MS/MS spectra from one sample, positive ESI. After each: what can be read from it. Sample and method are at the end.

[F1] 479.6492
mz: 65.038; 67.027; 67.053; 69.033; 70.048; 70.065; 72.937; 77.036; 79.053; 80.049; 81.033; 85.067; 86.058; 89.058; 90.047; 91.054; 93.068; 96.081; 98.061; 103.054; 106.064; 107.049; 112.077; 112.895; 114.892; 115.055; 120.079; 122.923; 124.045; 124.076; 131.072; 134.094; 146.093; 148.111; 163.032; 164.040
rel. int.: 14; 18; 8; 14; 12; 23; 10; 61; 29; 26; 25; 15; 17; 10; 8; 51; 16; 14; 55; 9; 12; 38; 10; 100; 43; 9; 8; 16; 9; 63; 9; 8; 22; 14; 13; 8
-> By mass alone: 107.049 C7H7O+, 103.054 C8H7+, 96.081 C6H10N+, 70.065 C4H8N+. Possible markers: 70.065 (proline immonium). Eluted at 210 s.

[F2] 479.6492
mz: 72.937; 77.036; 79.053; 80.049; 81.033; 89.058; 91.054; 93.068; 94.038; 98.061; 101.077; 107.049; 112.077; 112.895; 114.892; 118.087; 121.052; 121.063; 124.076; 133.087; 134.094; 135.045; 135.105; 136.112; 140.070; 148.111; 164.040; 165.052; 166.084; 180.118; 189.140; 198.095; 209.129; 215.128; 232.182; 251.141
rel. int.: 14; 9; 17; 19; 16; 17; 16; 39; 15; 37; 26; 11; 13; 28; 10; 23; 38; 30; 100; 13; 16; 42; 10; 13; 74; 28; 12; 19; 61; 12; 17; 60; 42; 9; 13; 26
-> By mass alone: 140.070 C7H10NO2+, 136.112 C9H14N+, 118.087 C5H12NO2+, 107.049 C7H7O+. Eluted at 211 s.

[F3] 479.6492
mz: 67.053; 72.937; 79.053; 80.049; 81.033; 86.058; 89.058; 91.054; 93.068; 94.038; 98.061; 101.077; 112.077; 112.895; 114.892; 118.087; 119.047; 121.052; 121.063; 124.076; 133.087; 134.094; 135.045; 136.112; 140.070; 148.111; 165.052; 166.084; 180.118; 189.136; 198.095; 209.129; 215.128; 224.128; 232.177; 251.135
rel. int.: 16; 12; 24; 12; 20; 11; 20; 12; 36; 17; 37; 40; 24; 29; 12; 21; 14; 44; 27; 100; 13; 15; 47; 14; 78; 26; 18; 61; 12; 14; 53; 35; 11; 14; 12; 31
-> By mass alone: 140.070 C7H10NO2+, 136.112 C9H14N+, 118.087 C5H12NO2+. Eluted at 212 s.

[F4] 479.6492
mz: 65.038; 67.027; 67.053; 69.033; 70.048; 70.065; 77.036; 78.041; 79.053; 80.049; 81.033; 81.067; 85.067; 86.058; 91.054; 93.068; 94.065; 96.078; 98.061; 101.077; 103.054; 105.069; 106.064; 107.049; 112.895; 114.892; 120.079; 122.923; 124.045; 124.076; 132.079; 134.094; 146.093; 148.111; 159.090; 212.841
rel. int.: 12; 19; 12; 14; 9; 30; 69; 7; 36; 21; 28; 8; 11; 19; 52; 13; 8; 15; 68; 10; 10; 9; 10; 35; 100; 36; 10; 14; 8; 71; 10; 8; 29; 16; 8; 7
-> By mass alone: 107.049 C7H7O+, 103.054 C8H7+, 70.065 C4H8N+. Possible markers: 70.065 (proline immonium). Eluted at 212 s.

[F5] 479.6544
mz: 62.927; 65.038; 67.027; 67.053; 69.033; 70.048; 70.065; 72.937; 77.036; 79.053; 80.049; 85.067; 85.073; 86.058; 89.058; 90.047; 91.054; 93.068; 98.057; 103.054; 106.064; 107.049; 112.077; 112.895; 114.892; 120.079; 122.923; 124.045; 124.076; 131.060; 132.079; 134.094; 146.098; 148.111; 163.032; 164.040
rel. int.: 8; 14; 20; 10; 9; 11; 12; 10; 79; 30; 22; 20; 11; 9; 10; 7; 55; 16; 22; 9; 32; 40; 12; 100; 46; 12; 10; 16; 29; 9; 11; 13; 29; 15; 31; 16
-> By mass alone: 107.049 C7H7O+, 103.054 C8H7+, 70.065 C4H8N+. Eluted at 209 s.

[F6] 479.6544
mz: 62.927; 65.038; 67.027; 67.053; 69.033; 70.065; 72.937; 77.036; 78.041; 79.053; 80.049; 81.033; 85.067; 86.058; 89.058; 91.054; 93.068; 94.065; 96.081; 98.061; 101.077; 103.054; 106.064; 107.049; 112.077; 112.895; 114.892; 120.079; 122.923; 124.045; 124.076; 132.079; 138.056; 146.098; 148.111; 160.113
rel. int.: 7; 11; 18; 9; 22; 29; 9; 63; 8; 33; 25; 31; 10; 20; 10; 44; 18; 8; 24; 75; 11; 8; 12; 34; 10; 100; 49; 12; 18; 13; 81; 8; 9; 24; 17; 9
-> By mass alone: 107.049 C7H7O+, 103.054 C8H7+, 96.081 C6H10N+, 70.065 C4H8N+. Possible markers: 70.065 (proline immonium). Eluted at 212 s.

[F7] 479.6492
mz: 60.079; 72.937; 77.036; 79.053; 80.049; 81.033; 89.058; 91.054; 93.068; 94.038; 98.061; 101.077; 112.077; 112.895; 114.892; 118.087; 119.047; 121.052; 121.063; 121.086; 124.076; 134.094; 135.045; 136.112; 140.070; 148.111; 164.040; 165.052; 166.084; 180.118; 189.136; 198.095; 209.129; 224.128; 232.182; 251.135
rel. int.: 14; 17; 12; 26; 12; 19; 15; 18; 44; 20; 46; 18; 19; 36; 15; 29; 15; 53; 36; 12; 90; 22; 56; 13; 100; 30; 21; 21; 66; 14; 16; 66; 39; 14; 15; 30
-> By mass alone: 140.070 C7H10NO2+, 136.112 C9H14N+, 121.086 C5H13O3+, 118.087 C5H12NO2+. Eluted at 210 s.

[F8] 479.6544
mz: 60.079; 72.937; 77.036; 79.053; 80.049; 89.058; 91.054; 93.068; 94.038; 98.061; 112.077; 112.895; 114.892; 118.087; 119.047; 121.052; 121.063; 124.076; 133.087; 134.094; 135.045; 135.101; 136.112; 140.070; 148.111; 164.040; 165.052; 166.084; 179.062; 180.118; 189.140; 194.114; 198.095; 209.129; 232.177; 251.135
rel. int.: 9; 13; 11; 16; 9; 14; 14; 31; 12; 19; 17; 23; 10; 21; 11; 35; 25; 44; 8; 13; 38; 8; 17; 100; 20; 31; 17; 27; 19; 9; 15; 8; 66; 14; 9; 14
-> By mass alone: 140.070 C7H10NO2+, 136.112 C9H14N+, 135.101 C6H15O3+, 118.087 C5H12NO2+. Eluted at 209 s.

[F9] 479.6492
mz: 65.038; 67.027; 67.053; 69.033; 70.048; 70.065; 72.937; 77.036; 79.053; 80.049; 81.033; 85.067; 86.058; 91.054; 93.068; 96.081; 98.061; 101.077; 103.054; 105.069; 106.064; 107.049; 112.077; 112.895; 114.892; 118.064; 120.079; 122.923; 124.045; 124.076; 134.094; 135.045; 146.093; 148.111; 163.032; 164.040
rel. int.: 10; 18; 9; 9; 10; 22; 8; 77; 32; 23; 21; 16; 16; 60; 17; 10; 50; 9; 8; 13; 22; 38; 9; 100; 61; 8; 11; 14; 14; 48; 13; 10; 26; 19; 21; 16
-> By mass alone: 107.049 C7H7O+, 103.054 C8H7+, 96.081 C6H10N+, 70.065 C4H8N+. Possible markers: 70.065 (proline immonium). Eluted at 210 s.

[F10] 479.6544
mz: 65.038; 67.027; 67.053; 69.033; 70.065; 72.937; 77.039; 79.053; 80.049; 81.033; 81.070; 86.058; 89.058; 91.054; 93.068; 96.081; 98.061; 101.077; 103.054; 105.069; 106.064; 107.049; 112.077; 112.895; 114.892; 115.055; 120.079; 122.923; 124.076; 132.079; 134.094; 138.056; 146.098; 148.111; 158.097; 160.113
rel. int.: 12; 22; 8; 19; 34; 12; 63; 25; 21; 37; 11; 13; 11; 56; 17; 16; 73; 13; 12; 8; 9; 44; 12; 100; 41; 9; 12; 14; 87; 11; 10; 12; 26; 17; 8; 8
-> By mass alone: 107.049 C7H7O+, 103.054 C8H7+, 96.081 C6H10N+, 81.070 C6H9+, 70.065 C4H8N+. Possible markers: 70.065 (proline immonium). Eluted at 211 s.

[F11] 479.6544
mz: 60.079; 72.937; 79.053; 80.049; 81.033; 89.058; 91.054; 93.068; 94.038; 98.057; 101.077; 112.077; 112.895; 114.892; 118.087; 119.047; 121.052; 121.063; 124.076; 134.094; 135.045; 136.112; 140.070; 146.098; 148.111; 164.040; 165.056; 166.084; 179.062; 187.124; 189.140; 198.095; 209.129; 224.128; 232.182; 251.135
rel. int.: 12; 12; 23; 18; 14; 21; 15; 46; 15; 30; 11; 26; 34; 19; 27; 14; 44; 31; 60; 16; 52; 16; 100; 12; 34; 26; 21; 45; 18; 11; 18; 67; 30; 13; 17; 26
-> By mass alone: 140.070 C7H10NO2+, 136.112 C9H14N+, 118.087 C5H12NO2+. Eluted at 210 s.

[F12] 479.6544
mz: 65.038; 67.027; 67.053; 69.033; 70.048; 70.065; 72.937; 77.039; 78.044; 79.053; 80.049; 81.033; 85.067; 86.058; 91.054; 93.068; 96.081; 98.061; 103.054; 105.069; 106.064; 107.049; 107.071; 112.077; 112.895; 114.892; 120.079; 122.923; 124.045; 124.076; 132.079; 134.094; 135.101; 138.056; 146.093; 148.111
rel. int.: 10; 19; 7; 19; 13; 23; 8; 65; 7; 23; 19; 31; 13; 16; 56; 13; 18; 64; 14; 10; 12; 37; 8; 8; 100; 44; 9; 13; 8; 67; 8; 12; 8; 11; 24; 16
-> By mass alone: 135.101 C6H15O3+, 107.071 C4H11O3+, 107.049 C7H7O+, 103.054 C8H7+, 96.081 C6H10N+, 70.065 C4H8N+. Possible markers: 70.065 (proline immonium). Eluted at 211 s.

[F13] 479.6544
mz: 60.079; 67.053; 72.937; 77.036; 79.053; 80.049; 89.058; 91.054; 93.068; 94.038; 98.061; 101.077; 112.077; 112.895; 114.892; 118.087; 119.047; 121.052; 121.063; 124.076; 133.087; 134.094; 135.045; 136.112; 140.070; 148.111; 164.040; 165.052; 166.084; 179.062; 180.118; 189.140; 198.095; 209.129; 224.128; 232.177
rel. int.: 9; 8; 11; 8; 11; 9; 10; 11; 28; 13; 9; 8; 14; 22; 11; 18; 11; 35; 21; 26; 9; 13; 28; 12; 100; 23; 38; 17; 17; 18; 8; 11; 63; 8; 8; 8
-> By mass alone: 140.070 C7H10NO2+, 136.112 C9H14N+, 118.087 C5H12NO2+. Eluted at 209 s.

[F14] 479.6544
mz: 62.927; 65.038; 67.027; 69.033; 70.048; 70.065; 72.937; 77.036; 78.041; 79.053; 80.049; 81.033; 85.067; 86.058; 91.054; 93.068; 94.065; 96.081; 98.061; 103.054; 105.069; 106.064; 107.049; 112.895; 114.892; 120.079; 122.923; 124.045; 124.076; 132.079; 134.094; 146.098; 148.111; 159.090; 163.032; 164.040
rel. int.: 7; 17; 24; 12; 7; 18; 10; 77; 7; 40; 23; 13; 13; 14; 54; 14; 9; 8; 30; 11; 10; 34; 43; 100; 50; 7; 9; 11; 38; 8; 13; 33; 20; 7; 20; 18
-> By mass alone: 107.049 C7H7O+, 103.054 C8H7+, 96.081 C6H10N+, 70.065 C4H8N+. Possible markers: 70.065 (proline immonium). Eluted at 209 s.

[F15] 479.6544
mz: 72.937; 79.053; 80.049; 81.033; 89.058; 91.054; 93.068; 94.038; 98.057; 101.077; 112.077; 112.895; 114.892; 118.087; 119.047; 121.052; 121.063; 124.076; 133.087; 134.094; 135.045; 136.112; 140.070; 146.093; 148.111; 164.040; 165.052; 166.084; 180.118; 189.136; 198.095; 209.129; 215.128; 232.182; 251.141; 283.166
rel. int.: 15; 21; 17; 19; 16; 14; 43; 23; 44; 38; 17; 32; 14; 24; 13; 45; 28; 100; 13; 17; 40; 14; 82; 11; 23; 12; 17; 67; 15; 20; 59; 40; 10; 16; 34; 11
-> By mass alone: 140.070 C7H10NO2+, 136.112 C9H14N+, 118.087 C5H12NO2+. Eluted at 211 s.

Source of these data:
Run type: blank
Method: in-house method, reversed-phase LC-HRMS
Accession: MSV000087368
